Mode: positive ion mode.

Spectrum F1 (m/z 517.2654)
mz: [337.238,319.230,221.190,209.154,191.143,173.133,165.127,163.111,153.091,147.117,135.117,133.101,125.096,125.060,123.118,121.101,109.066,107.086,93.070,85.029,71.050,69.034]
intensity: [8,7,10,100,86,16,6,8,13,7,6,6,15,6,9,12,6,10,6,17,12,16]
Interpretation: [M+H]+ of C25H40O11; a weak lead is Eriojaposide B, CC1=CC(=O)CC(C)(C)C1C=CC(C)OC1OC(COC2OC(C)C(O)C(O)C2O)C(O)C(O)C1O or something close to it. Class: Fatty Acyls. Retention time: 4.7 min.

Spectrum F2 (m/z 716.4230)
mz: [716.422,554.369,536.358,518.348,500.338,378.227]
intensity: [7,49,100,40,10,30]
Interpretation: Ion formula probably C36H62NO13+. A better scan would help confirm this. Retention time: 4.7 min.

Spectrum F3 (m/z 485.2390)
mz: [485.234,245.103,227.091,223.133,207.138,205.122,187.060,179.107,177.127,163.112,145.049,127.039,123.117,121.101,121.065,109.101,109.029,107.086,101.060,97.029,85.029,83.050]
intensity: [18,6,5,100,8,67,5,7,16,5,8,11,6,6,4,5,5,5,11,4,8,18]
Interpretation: Low-mass fragments fit 145.049 C6H9O4+, 127.039 C6H7O3+, 101.060 C5H9O2+. Candidate ion formulas, none certain: C24H37O10+ 0.21. Retention time: 4.9 min.

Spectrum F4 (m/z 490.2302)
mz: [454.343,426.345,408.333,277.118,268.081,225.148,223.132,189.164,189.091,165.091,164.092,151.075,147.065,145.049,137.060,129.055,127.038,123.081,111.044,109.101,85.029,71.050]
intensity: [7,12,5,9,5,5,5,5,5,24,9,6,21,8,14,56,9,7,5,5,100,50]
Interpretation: Fragments: 165.091 C10H13O2+, 147.065 C6H11O4+, 137.060 C8H9O2+, 129.055 C6H9O3+, 85.029 C4H5O2+, 71.050 C4H7O+. [M+NH4]+ of C22H32O11; a weak lead is Eugenol rutinoside, C=CCc1ccc(OC2OC(COC3OC(C)C(O)C(O)C3O)C(O)C(O)C2O)c(OC)c1 or something close to it. Retention time: 4.9 min.
Possible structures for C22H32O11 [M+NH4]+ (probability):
- Eugenol rutinoside, C=CCc1ccc(OC2OC(COC3OC(C)C(O)C(O)C3O)C(O)C(O)C2O)c(OC)c1 (35%)
- none of these (65%)

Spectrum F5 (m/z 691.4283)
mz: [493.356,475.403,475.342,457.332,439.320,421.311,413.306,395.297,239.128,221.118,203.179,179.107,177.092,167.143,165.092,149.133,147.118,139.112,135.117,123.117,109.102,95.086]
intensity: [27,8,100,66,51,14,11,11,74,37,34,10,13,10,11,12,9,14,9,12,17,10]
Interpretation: Low-mass fragments fit 149.133 C11H17+, 139.112 C9H15O+, 123.117 C9H15+. Retention time: 4.9 min.

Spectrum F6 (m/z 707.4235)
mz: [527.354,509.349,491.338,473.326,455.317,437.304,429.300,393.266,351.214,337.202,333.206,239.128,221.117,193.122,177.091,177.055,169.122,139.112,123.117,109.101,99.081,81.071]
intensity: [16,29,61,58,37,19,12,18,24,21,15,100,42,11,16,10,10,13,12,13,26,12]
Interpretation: Low-mass fragments fit 139.112 C9H15O+, 109.101 C8H13+, 99.081 C6H11O+. Retention time: 4.7 min.

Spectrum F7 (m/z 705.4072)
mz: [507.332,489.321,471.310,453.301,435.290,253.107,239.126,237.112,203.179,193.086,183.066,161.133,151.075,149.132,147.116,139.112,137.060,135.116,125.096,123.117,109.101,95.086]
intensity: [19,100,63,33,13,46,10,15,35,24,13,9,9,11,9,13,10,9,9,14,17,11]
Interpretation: Low-mass fragments fit 139.112 C9H15O+, 123.117 C9H15+, 109.101 C8H13+. Retention time: 4.9 min.

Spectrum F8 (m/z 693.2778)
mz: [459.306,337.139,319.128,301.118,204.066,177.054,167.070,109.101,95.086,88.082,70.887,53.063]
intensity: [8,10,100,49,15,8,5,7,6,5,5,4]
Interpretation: C35H41N4O11+; most likely C35H40N4O11 as [M+H]+. No structure assigned. Class: Tetrapyrroles and derivatives. Retention time: 4.8 min.
Possible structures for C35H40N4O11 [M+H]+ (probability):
- COC(=O)C1C(=O)c2c([nH]c(Cc3[nH]c(C=O)c(C)c3CCO)c2C)C1c1[nH]c(C=C2NC(=O)C(C(O)CO)=C2CO)c(C)c1CCC(=O)O (in silico) (11%)
- none of these (89%)

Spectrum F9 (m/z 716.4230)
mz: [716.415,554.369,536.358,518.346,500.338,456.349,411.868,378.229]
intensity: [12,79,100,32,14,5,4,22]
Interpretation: Ion formula probably C36H62NO13+. A better scan would help confirm this. Retention time: 4.7 min.

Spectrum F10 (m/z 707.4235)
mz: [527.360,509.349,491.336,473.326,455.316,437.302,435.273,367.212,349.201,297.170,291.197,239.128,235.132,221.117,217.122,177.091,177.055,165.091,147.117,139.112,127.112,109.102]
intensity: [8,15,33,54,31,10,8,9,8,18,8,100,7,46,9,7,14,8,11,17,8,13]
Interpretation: Low-mass fragments fit 147.117 C11H15+, 139.112 C9H15O+, 109.102 C8H13+. Retention time: 4.7 min.

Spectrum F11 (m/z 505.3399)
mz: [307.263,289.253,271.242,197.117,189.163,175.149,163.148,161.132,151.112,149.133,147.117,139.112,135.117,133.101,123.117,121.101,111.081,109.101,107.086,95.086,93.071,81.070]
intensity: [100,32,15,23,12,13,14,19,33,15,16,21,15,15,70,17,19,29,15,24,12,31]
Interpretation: Low-mass fragments fit 151.112 C10H15O+, 123.117 C9H15+, 81.070 C6H9+. Retention time: 4.7 min.

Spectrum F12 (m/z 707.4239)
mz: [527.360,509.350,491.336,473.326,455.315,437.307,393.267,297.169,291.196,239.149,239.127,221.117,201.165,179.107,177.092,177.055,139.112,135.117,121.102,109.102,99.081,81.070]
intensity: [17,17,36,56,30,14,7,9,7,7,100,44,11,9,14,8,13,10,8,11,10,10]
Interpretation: Precursor loses C6H12O6 to 527.360. Low-mass fragments fit 109.102 C8H13+. Retention time: 4.7 min.

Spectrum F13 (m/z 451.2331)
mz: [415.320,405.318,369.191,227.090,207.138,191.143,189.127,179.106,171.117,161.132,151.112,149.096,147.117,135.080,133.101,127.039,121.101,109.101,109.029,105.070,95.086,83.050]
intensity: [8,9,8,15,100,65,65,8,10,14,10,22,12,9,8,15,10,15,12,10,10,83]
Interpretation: Ion formula probably C24H35O8+. Retention time: 4.8 min.

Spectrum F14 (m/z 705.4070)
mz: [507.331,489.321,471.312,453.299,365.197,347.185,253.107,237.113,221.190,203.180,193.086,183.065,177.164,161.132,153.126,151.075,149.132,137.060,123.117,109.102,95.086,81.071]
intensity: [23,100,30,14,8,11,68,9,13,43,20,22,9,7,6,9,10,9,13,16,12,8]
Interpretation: Low-mass fragments fit 123.117 C9H15+, 109.102 C8H13+, 95.086 C7H11+. Retention time: 4.9 min.

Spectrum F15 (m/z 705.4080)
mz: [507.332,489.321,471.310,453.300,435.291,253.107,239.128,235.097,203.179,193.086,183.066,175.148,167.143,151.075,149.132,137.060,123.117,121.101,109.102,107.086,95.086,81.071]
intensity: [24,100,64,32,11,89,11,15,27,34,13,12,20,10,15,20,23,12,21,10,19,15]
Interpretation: Low-mass fragments fit 167.143 C11H19O+, 137.060 C8H9O2+, 123.117 C9H15+. Retention time: 4.9 min.

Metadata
Organism or sample type: Praecereus saxicola
Mass spectrometer: Orbitrap Fusion
Material: leaf
Setting: botanical garden, adult live plants
Project: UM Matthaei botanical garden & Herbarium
